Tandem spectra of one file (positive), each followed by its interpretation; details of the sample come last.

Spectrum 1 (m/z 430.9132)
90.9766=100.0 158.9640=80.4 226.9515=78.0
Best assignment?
Likely salt cluster ion: C6H6O12Na7+. Confidence 0.84. tR 6.9 min.

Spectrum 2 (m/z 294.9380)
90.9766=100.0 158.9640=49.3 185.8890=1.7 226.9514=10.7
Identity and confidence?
Likely inorganic or metal-containing ion. Confidence 0.80. tR 7.0 min.

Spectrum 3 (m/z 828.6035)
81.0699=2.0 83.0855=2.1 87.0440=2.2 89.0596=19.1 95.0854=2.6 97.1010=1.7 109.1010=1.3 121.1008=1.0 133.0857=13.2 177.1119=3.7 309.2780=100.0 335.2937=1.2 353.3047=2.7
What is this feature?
Tentatively CCCCCCCCC=CCCCCCCCC(=O)OCCOCCOCCOCCOCCOCCOCCOCCOCCOCCOCCOCCO or a related isomer (C42H82O14, [M+NH4]+). Confidence 0.68. tR 6.6 min.
Peak assignments: 89.0596: C4H9O2+; 133.0857: C6H13O3+; 309.2780: C20H37O2+
Chance of each structure for C42H82O14 [M+NH4]+: CCCCCCCCC=CCCCCCCCC(=O)OCCOCCOCCOCCOCCOCCOCCOCCOCCOCCOCCOCCO: 0.68; something else: 0.32

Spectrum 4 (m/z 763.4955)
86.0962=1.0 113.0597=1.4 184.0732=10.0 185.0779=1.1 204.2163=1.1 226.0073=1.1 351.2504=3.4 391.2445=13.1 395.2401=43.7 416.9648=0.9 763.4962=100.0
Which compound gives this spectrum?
Likely formula C41H72O11 ([M+Na]+, ion C41H72NaO11+). This ion alone may not settle the call. Confidence 0.87. tR 6.7 min.
Peak assignments: 184.0732: C9H12O4+•; 391.2445: C21H36NaO5+; 763.4962: C41H72NaO11+ (precursor)

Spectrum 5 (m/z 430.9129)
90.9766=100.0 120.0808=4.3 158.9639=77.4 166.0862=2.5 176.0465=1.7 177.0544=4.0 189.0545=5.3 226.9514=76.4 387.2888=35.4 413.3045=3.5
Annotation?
Likely salt cluster ion: C6H6O12Na7+. Confidence 0.84. tR 6.7 min.

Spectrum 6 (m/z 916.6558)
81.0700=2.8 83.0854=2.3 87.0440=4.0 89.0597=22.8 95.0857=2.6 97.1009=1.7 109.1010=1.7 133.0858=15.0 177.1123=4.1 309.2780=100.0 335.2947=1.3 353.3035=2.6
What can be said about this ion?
[M+NH4]+ of C46H90O16; probably CCCCCCCCC=CCCCCCCCC(=O)OCCOCCOCCOCCOCCOCCOCCOCCOCCOCCOCCOCCOCCOCCO or a near isomer. Confidence 0.75. tR 6.6 min.
Peak assignments: 87.0440: C4H7O2+; 89.0597: C4H9O2+; 133.0858: C6H13O3+; 177.1123: C8H17O4+; 309.2780: C20H37O2+
Chance of each structure for C46H90O16 [M+NH4]+: CCCCCCCCC=CCCCCCCCC(=O)OCCOCCOCCOCCOCCOCCOCCOCCOCCOCCOCCOCCOCCOCCO: 0.75; something else: 0.25

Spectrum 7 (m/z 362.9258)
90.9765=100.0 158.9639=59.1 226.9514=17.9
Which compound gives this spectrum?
Likely inorganic or metal-containing ion. Confidence 0.80. tR 6.7 min.

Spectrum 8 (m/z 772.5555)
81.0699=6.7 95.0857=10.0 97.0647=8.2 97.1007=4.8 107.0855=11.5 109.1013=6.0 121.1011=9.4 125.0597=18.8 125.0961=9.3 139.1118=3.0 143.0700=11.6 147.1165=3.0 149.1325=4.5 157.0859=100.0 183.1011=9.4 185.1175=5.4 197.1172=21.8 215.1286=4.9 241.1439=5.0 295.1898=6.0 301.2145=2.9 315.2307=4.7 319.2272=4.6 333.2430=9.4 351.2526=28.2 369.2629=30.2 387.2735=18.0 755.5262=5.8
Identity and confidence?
Fragments with one fitting formula: 121.1011 C9H13+, 109.1013 C8H13+, 107.0855 C8H11+, 95.0857 C7H11+, 81.0699 C6H9+. No formula scored well. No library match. tR 6.9 min.

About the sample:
Organism: Homo sapiens
Mass spectrometer: Q Exactive
Material: tooth powder
Method: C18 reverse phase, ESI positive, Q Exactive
Extract: methanol-water (1:1)
Clinical group: no disease reported
Data set: phase2 1000 teeth
